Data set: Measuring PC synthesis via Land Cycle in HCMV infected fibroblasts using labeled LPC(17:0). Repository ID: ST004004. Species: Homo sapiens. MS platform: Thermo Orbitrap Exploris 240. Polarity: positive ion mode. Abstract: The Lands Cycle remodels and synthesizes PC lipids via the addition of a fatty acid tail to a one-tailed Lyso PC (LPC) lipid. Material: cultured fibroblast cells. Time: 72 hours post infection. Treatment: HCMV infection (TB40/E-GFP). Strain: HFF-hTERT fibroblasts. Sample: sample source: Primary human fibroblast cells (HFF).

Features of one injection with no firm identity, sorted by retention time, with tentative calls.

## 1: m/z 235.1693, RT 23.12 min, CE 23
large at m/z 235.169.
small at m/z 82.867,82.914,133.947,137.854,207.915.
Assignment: Tentative composition C15H23O2+.

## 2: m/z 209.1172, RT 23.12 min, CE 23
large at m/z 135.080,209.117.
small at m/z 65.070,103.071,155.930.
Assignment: Ion C12H17O3+, likely [M+H]+ of C12H16O3; structure open. Estimated probability 0.72.
Annotated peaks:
- m/z 135.080 C9H11O+ loss of C3H6O2
- m/z 209.117 C12H17O3+ precursor

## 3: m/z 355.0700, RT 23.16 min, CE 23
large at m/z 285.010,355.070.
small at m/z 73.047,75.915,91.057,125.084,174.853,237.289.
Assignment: Reads as siloxane background ion. Estimated probability 0.95.

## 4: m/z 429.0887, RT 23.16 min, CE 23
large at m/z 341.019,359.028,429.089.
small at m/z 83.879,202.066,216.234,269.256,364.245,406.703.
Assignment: Reads as siloxane background ion. Estimated probability 0.95.

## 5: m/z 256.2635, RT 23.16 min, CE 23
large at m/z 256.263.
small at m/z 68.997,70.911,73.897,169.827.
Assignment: Tentative composition C16H34NO+.

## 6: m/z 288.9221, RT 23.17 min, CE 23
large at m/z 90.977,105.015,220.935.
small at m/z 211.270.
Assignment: Reads as inorganic or metal-containing ion. Estimated probability 0.65.

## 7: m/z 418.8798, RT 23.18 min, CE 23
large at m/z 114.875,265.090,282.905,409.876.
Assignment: Reads as inorganic or metal-containing ion. Estimated probability 0.65. The spectrum may be mixed.

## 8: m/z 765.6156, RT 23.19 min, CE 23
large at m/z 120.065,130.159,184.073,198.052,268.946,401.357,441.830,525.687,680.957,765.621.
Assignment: No formula scored well. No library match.

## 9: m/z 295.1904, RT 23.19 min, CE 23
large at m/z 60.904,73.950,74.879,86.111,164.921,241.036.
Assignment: Tentative composition C17H27O4+. Another ion of the same compound would help confirm this. Much of the strong signal is not assigned to this ion. The spectrum may be mixed.

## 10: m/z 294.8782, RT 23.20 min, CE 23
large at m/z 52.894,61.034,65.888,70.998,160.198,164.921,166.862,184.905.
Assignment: Reads as inorganic or metal-containing ion. Estimated probability 0.65. The spectrum may be mixed.

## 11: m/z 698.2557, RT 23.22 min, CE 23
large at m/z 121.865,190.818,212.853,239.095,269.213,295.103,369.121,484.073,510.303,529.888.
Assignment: Reads as siloxane background ion. This scan alone may not settle the call. Estimated probability 0.93.

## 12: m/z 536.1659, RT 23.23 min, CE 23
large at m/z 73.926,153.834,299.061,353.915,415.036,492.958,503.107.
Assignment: Reads as siloxane background ion. Estimated probability 0.95.

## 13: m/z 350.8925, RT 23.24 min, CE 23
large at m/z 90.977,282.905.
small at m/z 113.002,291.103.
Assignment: Reads as inorganic or metal-containing ion. Estimated probability 0.65.

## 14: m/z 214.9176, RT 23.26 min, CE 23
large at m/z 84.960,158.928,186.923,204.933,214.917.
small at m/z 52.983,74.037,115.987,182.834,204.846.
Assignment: Reads as inorganic or metal-containing ion. Estimated probability 0.80.

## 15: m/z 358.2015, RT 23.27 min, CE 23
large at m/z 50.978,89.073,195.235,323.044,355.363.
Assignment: Tentative composition C21H28NO4+. Much of the strong signal is not assigned to this ion.

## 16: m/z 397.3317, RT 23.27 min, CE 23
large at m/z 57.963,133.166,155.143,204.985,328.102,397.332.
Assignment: Tentative composition C24H45O4+. This scan alone may not settle the call.

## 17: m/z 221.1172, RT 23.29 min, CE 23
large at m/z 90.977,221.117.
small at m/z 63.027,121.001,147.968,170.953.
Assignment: Tentative composition C13H17O3+. May be an in-source fragment.

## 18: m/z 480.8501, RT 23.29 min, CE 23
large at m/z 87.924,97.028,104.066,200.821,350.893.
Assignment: Reads as inorganic or metal-containing ion. Estimated probability 0.65.

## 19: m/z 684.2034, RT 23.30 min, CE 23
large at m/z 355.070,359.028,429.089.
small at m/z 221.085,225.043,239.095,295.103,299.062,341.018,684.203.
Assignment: Reads as siloxane background ion. Estimated probability 0.95.

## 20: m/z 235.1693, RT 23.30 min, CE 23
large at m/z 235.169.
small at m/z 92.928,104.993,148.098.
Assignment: The ion is C15H23O2+. This scan alone may not settle the call.

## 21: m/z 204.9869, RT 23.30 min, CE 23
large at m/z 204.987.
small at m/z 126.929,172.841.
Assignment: Reads as inorganic or metal-containing ion. This scan alone may not settle the call. Estimated probability 0.78.

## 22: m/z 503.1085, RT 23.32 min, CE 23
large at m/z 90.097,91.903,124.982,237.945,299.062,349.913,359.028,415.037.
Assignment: Reads as siloxane background ion. This scan alone may not settle the call. Estimated probability 0.93.

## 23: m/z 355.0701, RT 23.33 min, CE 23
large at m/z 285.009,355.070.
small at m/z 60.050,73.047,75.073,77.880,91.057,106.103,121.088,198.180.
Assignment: Reads as siloxane background ion. This scan alone may not settle the call. Estimated probability 0.93.

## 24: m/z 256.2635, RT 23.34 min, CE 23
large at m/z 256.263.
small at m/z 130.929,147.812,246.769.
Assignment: Tentative composition C16H34NO+.

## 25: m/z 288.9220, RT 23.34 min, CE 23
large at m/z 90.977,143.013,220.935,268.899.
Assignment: Reads as inorganic or metal-containing ion. Estimated probability 0.65.

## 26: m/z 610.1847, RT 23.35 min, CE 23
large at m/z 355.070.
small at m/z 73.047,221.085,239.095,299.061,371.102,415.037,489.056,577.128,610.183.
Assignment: Reads as siloxane background ion. Estimated probability 0.95.

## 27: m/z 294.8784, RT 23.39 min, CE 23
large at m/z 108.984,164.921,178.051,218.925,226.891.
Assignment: Reads as inorganic or metal-containing ion. Estimated probability 0.65. The spectrum may be mixed.

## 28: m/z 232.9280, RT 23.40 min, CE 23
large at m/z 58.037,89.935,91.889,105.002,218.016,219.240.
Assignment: Reads as inorganic or metal-containing ion. This scan alone may not settle the call. Estimated probability 0.76.

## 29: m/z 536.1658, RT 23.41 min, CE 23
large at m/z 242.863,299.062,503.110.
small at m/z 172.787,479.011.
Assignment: Reads as siloxane background ion. This scan alone may not settle the call. Estimated probability 0.93.

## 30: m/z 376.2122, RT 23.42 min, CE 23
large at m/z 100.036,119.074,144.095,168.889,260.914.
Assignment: Tentative composition C21H30NO5+. Another ion of the same compound would help confirm this. Much of the strong signal is not assigned to this ion.

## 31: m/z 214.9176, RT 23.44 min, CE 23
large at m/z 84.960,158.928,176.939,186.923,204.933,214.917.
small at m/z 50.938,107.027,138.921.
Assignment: Reads as inorganic or metal-containing ion. Estimated probability 0.80.

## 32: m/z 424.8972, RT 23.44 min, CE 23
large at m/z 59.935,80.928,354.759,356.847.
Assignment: Reads as inorganic or metal-containing ion. Estimated probability 0.65. The spectrum may be mixed.

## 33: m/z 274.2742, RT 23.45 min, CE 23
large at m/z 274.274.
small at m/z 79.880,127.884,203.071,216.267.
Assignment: Tentative composition C16H36NO2+.

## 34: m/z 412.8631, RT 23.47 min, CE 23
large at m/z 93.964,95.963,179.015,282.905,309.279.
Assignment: Reads as inorganic or metal-containing ion. Estimated probability 0.65. The spectrum may be mixed.
